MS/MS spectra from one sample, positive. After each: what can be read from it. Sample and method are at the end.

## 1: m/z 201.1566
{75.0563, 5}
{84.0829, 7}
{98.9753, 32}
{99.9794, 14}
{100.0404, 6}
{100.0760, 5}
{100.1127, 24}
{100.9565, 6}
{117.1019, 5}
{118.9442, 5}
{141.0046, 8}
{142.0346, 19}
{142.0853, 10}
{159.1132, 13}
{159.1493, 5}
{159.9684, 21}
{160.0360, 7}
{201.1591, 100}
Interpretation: No confident formula. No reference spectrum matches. It comes off at 16.6 min.

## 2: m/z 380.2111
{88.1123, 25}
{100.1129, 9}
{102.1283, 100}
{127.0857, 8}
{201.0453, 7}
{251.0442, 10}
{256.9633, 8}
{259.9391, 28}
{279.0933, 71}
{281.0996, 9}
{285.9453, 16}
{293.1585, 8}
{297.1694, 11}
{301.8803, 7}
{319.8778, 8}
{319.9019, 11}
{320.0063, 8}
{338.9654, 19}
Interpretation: Fragments with one fitting formula: 102.1283 C6H16N+, 100.1129 C6H14N+, 88.1123 C5H14N+. No confident formula. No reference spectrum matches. It comes off at 16.6 min.

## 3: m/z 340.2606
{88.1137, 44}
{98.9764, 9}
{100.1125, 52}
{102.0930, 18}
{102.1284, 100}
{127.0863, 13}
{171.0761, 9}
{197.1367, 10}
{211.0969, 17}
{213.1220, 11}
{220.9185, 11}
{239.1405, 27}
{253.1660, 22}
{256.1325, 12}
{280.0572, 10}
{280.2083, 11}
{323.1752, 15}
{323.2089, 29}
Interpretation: Fragments with one fitting formula: 171.0761 C7H11N2O3+, 102.1284 C6H16N+, 100.1125 C6H14N+. No confident formula. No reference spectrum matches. It comes off at 16.3 min.

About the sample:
Sample origin: Homo sapiens
Study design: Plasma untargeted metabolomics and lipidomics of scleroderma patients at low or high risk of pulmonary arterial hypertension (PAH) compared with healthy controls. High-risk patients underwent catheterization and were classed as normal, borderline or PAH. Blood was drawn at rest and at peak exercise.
Material: plasma
Clinical group: scleroderma, low risk of PAH
Treatment: rest
Method: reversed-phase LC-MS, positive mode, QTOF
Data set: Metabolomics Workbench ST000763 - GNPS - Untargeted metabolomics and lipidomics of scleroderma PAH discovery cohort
